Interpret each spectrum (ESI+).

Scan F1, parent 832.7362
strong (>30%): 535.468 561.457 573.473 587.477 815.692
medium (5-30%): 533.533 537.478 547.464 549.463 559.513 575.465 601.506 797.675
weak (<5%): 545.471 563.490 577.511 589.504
Ion formula probably C52H98NO6+. A better scan would help confirm this. Elutes at 1607 s.

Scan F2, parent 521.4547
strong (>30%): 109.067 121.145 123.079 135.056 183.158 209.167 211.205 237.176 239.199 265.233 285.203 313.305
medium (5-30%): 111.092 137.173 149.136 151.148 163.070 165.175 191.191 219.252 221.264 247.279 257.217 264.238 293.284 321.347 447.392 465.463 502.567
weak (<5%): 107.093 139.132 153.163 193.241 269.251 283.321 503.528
The ion is C33H61O4+. A better scan would help confirm this. Some main peaks are unassigned, so the spectrum may be mixed. Elutes at 1621 s.

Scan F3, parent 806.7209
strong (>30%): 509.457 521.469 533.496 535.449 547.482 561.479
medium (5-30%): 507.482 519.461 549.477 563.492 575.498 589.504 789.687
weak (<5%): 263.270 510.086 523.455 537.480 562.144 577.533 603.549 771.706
The ion is C50H96NO6+. Elutes at 1606 s.

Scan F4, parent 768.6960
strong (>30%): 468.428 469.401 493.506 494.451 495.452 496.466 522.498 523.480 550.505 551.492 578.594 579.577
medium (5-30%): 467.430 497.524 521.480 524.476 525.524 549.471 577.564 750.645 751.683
Ion formula probably C47H92NO6+. The selected precursor is its M+2 isotope peak. Elutes at 1586 s.

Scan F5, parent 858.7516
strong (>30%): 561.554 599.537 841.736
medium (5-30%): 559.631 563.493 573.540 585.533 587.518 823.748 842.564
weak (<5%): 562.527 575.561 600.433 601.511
The ion is C54H100NO6+. A better scan would help confirm this. Elutes at 1611 s.

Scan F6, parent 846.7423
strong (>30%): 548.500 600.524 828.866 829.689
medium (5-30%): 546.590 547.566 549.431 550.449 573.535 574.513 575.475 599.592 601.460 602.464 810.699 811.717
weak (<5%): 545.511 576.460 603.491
Ion formula probably C53H98NO6+. The selected precursor is its M+2 isotope peak. Elutes at 1594 s.

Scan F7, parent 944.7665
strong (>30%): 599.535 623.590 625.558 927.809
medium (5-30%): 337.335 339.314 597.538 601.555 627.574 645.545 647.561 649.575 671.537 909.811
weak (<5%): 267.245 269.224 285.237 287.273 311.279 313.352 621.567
Ion formula probably C61H102NO6+. Elutes at 1588 s.

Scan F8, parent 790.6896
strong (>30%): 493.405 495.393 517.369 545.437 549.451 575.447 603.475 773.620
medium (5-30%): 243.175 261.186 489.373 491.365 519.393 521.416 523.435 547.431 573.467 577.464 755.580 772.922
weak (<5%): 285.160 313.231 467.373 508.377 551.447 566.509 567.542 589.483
Ion formula probably C49H92NO6+. Some main peaks are unassigned, so the spectrum may be mixed. Elutes at 1572 s.

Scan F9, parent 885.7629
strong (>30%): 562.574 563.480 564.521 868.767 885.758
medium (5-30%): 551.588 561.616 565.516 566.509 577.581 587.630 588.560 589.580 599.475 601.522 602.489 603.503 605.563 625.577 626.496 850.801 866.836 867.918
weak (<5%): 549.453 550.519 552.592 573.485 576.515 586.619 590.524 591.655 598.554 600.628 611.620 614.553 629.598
Ion formula probably C55H101N2O6+. Another ion of the same compound would help confirm this. Elutes at 1603 s.

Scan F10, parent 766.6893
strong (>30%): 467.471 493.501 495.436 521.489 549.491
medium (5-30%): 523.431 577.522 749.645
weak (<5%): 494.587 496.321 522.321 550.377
Ion formula probably C47H92NO6+. Elutes at 1583 s.

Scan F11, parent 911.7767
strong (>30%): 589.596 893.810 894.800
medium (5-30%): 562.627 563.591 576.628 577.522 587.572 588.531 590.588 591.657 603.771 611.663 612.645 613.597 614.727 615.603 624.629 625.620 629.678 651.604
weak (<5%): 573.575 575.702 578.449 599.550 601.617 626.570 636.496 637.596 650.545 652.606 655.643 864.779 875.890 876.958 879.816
Ion formula probably C57H103N2O6+. Another ion of the same compound would help confirm this. Elutes at 1602 s.

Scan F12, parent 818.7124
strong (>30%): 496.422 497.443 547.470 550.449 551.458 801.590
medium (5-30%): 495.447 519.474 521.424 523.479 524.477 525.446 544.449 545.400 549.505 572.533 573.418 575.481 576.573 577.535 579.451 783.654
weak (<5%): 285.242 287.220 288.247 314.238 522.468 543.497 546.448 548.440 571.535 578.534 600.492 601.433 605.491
Ion formula probably C51H94NO6+. The selected precursor is its M+2 isotope peak. Elutes at 1582 s.

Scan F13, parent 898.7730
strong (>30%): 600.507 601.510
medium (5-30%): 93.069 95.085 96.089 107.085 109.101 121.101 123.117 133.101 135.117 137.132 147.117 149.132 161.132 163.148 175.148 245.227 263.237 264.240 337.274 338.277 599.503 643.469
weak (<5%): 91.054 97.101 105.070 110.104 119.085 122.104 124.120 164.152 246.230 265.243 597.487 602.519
The ion is C57H102NO6+. The selected precursor is its M+2 isotope peak. Elutes at 1600 s.

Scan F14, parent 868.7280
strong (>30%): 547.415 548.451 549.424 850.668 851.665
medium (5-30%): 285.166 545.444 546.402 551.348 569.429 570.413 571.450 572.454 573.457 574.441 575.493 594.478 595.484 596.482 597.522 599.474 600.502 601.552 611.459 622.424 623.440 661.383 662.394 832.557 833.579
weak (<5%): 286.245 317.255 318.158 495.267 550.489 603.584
Ion formula probably C55H96NO6+. The selected precursor is its M+2 isotope peak. Elutes at 1562 s.

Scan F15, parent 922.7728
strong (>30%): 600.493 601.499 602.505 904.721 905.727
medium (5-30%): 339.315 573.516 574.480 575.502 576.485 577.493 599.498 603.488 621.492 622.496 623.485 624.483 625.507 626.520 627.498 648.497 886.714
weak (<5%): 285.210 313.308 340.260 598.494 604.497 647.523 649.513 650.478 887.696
The ion is C59H102NO6+. The selected precursor is its M+2 isotope peak. Elutes at 1600 s.

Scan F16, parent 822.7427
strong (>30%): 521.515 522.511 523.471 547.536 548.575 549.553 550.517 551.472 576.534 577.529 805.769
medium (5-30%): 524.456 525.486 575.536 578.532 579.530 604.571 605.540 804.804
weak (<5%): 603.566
Ion formula probably C51H98NO6+. The selected precursor is its M+2 isotope peak. Elutes at 1619 s.

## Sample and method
Sample origin: Homo sapiens
Sample metadata: material: plasma; method: LC-MS positive mode, Orbitrap Velos, CSH column; extract: modified Folch chloroform/methanol
Study: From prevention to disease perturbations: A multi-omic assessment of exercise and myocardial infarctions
